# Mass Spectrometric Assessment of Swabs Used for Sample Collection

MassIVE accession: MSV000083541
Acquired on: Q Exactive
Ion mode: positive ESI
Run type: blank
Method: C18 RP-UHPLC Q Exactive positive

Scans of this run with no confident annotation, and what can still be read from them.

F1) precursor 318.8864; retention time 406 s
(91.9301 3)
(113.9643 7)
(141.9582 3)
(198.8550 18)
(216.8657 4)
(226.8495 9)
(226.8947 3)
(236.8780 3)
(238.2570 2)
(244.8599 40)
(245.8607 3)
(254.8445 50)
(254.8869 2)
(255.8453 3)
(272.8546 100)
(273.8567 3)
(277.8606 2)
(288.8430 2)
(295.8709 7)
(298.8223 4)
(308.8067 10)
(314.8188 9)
Likely inorganic or metal-containing ion.

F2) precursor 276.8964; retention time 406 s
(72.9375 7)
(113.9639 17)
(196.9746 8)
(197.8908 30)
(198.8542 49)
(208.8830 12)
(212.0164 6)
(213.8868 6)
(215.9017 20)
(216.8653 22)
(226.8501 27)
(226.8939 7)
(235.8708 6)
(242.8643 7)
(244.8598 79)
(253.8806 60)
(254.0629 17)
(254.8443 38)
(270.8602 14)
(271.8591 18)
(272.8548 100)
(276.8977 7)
Likely inorganic or metal-containing ion.

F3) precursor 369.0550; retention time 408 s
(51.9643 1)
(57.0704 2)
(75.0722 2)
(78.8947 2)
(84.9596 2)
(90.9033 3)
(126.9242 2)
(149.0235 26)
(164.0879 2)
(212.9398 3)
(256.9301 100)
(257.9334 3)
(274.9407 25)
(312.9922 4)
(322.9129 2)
Likely inorganic or metal-containing ion.

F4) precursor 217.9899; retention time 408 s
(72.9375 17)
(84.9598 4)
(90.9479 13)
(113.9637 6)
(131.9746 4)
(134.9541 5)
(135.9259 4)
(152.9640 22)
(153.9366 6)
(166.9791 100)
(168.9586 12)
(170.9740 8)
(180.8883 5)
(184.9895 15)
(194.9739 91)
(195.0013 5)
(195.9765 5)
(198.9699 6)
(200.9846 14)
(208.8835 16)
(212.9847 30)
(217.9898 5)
Likely inorganic or metal-containing ion.

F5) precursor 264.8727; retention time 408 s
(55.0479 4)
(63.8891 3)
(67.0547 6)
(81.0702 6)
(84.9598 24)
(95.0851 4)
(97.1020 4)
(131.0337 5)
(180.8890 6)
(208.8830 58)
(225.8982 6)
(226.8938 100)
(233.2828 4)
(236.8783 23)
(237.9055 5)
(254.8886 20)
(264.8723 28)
Likely inorganic or metal-containing ion.

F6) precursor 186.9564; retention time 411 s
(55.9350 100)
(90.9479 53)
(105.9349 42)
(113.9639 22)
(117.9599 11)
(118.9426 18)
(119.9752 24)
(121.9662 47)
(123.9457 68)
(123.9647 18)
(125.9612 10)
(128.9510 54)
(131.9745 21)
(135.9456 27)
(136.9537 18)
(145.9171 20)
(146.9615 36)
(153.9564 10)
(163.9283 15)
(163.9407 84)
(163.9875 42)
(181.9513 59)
Likely inorganic or metal-containing ion.

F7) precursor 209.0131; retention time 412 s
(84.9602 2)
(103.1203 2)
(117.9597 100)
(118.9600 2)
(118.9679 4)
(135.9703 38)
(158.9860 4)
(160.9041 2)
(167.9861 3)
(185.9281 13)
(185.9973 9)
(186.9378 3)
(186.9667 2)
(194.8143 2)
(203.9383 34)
Likely inorganic or metal-containing ion.

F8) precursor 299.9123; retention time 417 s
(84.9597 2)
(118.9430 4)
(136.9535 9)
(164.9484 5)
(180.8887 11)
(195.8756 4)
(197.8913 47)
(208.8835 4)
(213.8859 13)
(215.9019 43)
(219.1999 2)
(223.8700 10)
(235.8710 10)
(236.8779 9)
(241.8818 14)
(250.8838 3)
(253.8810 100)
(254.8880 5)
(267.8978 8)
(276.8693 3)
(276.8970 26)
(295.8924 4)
Likely inorganic or metal-containing ion.

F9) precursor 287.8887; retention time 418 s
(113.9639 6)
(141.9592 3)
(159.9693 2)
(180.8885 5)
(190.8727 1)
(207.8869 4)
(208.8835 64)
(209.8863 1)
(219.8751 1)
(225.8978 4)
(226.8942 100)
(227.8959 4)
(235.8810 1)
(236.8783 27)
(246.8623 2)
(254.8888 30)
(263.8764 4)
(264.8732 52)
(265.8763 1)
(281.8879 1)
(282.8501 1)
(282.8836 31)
Likely inorganic or metal-containing ion.

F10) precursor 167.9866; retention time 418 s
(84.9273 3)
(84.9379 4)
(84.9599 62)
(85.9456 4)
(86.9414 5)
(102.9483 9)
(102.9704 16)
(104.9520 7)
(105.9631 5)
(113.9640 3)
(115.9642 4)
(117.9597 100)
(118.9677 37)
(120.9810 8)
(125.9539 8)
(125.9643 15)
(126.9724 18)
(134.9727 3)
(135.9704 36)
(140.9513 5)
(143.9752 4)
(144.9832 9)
Likely inorganic or metal-containing ion.

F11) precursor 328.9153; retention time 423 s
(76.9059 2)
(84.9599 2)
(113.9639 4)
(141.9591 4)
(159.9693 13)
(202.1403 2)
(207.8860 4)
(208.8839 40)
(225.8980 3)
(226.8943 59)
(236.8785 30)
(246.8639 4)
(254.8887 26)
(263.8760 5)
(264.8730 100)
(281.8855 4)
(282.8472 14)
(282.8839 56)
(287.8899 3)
Likely inorganic or metal-containing ion.

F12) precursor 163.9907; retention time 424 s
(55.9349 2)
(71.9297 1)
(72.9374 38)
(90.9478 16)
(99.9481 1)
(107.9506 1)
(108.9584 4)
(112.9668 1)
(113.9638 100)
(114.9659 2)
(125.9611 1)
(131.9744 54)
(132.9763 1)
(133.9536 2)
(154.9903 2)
Likely inorganic or metal-containing ion.

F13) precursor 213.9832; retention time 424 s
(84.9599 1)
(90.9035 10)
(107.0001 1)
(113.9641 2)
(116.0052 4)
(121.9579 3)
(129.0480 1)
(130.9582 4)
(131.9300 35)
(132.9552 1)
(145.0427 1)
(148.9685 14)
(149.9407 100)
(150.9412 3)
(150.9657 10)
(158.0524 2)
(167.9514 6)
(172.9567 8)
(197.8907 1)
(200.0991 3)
Likely inorganic or metal-containing ion.

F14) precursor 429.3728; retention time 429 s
(57.0703 5) = C4H9+
(69.0703 13) = C5H9+
(71.0858 7) = C5H11+
(81.0703 17) = C6H9+
(83.0859 4) = C6H11+
(93.0701 4) = C7H9+
(95.0855 8) = C7H11+
(97.1017 4) = C7H13+
(107.0860 5) = C8H11+
(109.1015 6) = C8H13+
(123.1168 4) = C9H15+
(134.9959 4)
(135.1170 4) = C10H15+
(145.1017 5) = C11H13+
(157.1017 6) = C12H13+
(159.1167 4) = C12H15+
(161.1329 4) = C12H17+
(175.1126 7) = C12H15O+
(228.9524 4)
(393.3511 7) = C29H45+ (loss of 2 H2O)
(411.3622 15) = C29H47O+ (loss of H2O)
(429.3736 100) = C29H49O2+ (precursor)
[M+H]+ of C29H48O2; a weak lead is CCC(CCC(C)C1CCC2C3C(=O)C=C4CC(O)CCC4(C)C3CCC12C)C(C)C or something close to it. Class: Steroids and steroid derivatives.
Chance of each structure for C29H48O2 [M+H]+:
- CCC(CCC(C)C1CCC2C3C(=O)C=C4CC(O)CCC4(C)C3CCC12C)C(C)C (0.27)
- Stigmastane-3,6-dione, CCC(CCC(C)C1CCC2C3CC(=O)C4CC(=O)CCC4(C)C3CCC12C)C(C)C (0.08)
- CCC(CCC(C)C1CCC2C3C(C=O)=C4CC(O)CCC4(C)C3CCC12C)C(C)C (0.04)
- CCC(CCC(C)C1CCC2C3C(=O)C(=O)C4CCCCC4(C)C3CCC12C)C(C)C (0.03)
- none of these (0.58)

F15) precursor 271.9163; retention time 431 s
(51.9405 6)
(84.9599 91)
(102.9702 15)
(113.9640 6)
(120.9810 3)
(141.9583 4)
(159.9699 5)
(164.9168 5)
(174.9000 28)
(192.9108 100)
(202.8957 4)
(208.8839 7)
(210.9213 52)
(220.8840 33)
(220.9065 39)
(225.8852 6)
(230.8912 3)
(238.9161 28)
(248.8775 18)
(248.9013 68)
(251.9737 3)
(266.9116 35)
Likely inorganic or metal-containing ion.

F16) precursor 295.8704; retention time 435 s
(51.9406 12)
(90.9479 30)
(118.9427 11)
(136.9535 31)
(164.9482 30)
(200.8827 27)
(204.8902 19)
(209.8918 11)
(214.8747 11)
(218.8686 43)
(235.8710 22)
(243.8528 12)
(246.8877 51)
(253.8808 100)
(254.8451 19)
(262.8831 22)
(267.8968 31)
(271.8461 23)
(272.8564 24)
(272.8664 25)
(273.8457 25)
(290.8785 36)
Likely inorganic or metal-containing ion.

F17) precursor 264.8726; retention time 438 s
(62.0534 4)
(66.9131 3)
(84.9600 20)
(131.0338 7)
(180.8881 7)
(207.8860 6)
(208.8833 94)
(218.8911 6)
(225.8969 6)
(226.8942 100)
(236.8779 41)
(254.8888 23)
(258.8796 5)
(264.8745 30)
Likely inorganic or metal-containing ion.

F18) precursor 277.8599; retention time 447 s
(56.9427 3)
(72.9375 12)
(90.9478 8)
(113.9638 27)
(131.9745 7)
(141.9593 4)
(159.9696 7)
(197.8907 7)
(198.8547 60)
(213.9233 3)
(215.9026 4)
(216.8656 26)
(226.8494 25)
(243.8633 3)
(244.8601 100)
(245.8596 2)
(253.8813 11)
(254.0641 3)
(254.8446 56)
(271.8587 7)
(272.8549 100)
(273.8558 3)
Likely inorganic or metal-containing ion.

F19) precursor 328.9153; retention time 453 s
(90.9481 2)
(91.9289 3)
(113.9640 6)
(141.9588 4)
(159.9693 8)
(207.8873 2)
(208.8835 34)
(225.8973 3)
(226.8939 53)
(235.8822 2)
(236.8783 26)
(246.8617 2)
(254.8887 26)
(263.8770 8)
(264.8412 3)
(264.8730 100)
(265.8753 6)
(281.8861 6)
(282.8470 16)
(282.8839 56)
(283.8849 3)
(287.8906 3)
Likely inorganic or metal-containing ion.

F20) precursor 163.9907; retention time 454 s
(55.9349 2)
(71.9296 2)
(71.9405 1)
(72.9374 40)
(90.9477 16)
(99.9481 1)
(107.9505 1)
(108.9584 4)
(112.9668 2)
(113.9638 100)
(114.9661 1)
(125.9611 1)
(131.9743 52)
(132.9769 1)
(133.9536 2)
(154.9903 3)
Likely inorganic or metal-containing ion.

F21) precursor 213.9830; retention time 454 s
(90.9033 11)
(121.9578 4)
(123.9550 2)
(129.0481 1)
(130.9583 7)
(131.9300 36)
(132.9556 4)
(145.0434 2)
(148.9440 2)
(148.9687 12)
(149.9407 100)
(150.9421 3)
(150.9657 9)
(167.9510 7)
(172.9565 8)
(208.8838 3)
Likely inorganic or metal-containing ion.

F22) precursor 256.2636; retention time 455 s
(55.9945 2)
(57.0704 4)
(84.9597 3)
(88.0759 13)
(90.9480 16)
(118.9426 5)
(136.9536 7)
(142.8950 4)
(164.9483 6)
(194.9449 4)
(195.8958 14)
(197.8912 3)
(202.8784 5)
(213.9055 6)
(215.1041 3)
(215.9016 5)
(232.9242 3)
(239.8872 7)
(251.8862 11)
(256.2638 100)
The ion is C16H34NO+. A better scan would help confirm this.
